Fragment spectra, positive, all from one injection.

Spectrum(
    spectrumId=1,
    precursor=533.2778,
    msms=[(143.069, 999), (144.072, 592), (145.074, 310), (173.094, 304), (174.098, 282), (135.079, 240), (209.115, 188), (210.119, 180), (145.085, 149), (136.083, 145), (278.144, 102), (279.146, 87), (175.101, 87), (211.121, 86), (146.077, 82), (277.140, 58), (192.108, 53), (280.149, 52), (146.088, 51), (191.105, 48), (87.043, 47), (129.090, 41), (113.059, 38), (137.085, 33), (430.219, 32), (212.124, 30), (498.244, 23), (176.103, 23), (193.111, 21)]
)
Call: By mass alone: 145.085 C7H13O3+, 143.069 C7H11O3+, 135.079 C9H11O+. No formula scored well. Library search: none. Observed at 305 s.

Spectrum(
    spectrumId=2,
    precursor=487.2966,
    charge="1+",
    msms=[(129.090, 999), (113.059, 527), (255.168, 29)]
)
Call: [M+H]+ of C24H42N2O8; a weak lead is C=C(C)C(=O)OCCOC(=O)NCCC(C)CC(C)(C)CNC(=O)OCCOC(=O)C(C)(C)C or something close to it. Class: Carboxylic acids and derivatives. Observed at 305 s.
Structure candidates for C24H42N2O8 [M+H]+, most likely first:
- C=C(C)C(=O)OCCOC(=O)NCC(C)(C)CC(C)CCNC(=O)OCCOC(=O)C(C)(C)C: 0.14
- C=C(C)C(=O)OCCOC(=O)NCCC(C)CC(C)(C)CNC(=O)OCCOC(=O)C(C)(C)C: 0.07
- C=C(C)C(=O)OCCOC(=O)NCC(C)CC(C)(C)CCNC(=O)OCCOC(=O)C(C)(C)C: 0.06
- C=C(C)C(=O)OCCOC(=O)NCCC(C)(C)CC(C)CNC(=O)OCCOC(=O)C(C)(C)C: 0.06
- none of these: 0.67

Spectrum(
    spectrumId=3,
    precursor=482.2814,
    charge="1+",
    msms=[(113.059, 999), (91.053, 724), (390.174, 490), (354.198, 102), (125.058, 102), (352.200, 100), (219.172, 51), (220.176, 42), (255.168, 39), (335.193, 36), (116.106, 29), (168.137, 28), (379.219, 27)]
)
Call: By mass alone: 125.058 C7H9O2+, 113.059 C6H9O2+, 91.053 C7H7+. Formula candidates: C24H40N3O7+ (81% of fragment height). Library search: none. Observed at 297 s.

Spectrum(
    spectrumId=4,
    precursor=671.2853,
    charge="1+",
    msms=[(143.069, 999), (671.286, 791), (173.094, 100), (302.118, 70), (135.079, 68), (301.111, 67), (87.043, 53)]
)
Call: By mass alone: 143.069 C7H11O3+, 135.079 C9H11O+, 87.043 C4H7O2+. Formula candidates: C32H47O15+ (96% of fragment height). Top candidate: [M+H]+ of C32H46O15. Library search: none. Observed at 304 s.

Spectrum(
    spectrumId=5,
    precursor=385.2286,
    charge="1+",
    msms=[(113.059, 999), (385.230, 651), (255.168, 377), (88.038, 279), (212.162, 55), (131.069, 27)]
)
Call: [M+H]+ of C19H32N2O6; a weak lead is C=C(C)C(=O)OCCOC(=O)NC1CC(C)(C)CC(C)(CNC(=O)OC)C1 or something close to it. Class: Carboxylic acids and derivatives. Observed at 287 s.
Structure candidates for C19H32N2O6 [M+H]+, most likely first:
- C=C(C)C(=O)OCCOC(=O)NC1CC(C)(C)CC(C)(CNC(=O)OC)C1: 0.41
- C=C(C)C(=O)OCCOC(=O)NCC1(C)CC(NC(=O)OC)CC(C)(C)C1 (in silico): 0.08
- none of these: 0.51

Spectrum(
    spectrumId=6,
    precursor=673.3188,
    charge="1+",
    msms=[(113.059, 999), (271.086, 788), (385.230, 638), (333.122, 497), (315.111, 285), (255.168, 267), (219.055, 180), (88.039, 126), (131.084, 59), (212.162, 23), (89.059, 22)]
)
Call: By mass alone: 131.084 C10H11+, 113.059 C6H9O2+, 88.039 C3H6NO2+. No formula scored well. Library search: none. Observed at 289 s.

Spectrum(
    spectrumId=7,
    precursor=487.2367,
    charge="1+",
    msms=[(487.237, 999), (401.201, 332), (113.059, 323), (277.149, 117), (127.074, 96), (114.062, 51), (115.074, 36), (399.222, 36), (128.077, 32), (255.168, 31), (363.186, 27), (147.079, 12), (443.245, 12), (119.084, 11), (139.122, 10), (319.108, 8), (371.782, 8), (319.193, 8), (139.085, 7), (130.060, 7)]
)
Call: Tentative composition C24H36N2NaO7+. Observed at 297 s.

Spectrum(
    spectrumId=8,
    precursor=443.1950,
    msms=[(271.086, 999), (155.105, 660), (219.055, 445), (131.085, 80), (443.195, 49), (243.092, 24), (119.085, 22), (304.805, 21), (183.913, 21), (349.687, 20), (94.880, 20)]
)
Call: By mass alone: 155.105 C9H15O2+, 131.085 C10H11+. Formula candidates: C25H32O5P+ (81% of fragment height). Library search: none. Observed at 287 s.

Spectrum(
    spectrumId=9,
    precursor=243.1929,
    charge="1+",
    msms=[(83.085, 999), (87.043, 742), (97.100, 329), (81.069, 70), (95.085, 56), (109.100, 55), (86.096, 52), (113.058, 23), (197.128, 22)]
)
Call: Likely formula C14H26O3 ([M+H]+, ion C14H27O3+). Observed at 293 s.
Structure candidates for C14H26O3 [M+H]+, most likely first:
- O=C(OCCCCCCCCCCO)C1CC1 (in silico): 0.07
- 10-hydroxydecyl 2-methylprop-2-enoate, C=C(C)C(=O)OCCCCCCCCCCO: 0.06
- Menthyl (R,S)-3-hydroxybutyrate, CC(O)CC(=O)OC1CC(C)CCC1C(C)C: 0.04
- none of these: 0.83

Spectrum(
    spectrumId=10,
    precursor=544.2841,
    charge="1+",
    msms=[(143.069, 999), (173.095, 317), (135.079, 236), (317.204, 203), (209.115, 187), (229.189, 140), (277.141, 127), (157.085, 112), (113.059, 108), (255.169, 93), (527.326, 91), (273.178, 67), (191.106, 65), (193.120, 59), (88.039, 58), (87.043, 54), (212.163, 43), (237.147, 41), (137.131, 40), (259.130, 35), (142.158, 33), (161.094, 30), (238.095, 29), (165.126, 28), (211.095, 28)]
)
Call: Likely formula C30H38O8 ([M+NH4]+, ion C30H42NO8+). Class: Benzene and substituted derivatives. A better scan would help confirm this. Observed at 304 s.
Structure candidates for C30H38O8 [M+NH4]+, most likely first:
- C=C(C)C(=O)OCC(O)COc1ccc(C(C)(C)c2ccc(OCC(O)COC(=O)C(=C)CC)cc2)cc1 (in silico): 0.10
- none of these: 0.90

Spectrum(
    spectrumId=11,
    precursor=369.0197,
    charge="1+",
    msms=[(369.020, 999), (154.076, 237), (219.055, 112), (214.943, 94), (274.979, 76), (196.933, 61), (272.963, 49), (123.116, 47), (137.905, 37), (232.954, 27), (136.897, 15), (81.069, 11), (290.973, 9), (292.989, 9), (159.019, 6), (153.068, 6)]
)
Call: Reads as inorganic or metal-containing ion. A better scan would help confirm this. Observed at 306 s.

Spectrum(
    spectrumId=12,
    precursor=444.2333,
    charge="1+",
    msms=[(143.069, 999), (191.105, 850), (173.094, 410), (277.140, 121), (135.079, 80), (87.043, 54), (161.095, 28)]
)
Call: [M+NH4]+ of C25H30O6, probably C=C(C)C(=O)OCC(O)COc1ccc(C(C)(C)c2ccc(OCC3CO3)cc2)cc1. Class: Benzene and substituted derivatives. Observed at 289 s.
Structure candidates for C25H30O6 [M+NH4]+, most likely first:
- C=C(C)C(=O)OCC(O)COc1ccc(C(C)(C)c2ccc(OCC3CO3)cc2)cc1: 0.73
- none of these: 0.27

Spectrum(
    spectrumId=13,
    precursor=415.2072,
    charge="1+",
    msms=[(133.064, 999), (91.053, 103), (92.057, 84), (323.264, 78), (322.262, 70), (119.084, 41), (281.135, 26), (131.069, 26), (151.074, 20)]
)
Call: [M+H]+ of C24H30O6; a weak lead is Dimethyldibenzylidene sorbitol, Cc1ccc(C2OC3COC(c4ccc(C)c(C)c4)OC3C(C(O)CO)O2)cc1C or something close to it. Observed at 298 s.
Structure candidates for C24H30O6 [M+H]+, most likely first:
- Dimethyldibenzylidene sorbitol, Cc1ccc(C2OC3COC(c4ccc(C)c(C)c4)OC3C(C(O)CO)O2)cc1C: 0.24
- Cc1cc(C)cc(C2OC3COC(c4cc(C)cc(C)c4)OC3C(C(O)CO)O2)c1: 0.08
- CCc1ccc(C2OC3COC(c4ccc(CC)cc4)OC3C(C(O)CO)O2)cc1: 0.06
- Cc1ccc(C2OC3COC(c4ccc(C)cc4C)OC3C(C(O)CO)O2)c(C)c1: 0.05
- Cc1ccc(C2OCC(C(O)C(O)C3COC(c4ccc(C)c(C)c4)O3)O2)cc1C: 0.05
- none of these: 0.52

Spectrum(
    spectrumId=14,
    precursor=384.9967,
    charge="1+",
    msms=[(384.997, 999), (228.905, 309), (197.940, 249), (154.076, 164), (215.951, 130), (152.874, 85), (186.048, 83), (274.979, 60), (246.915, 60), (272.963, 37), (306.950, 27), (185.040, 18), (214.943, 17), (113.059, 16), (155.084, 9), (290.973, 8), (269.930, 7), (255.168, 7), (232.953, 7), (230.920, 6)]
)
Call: Reads as inorganic or metal-containing ion. Observed at 295 s.

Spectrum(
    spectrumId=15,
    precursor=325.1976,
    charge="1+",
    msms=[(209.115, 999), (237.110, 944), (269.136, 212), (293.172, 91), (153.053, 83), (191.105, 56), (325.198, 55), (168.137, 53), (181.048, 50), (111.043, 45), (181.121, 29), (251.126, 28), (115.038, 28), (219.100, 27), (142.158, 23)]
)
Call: Losses from the precursor: C4H8 to 269.136. Likely formula C18H28O5 ([M+H]+, ion C18H29O5+). Observed at 294 s.

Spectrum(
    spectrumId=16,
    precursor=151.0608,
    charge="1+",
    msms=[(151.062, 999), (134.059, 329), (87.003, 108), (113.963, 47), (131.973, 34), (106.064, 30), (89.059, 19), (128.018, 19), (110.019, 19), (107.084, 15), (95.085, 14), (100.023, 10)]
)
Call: By mass alone: 106.064 C7H8N+, 89.059 C4H9O2+. No formula scored well. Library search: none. Observed at 300 s.

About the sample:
Organism or sample type: Homo sapiens
Acquired on: Q Exactive
Preparation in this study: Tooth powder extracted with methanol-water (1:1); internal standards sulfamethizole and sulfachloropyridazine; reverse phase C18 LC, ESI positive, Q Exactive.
Material: tooth powder
Method: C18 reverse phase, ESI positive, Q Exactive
Extract: methanol-water (1:1)
Clinical group: no disease reported
Title: phase2 1000 teeth
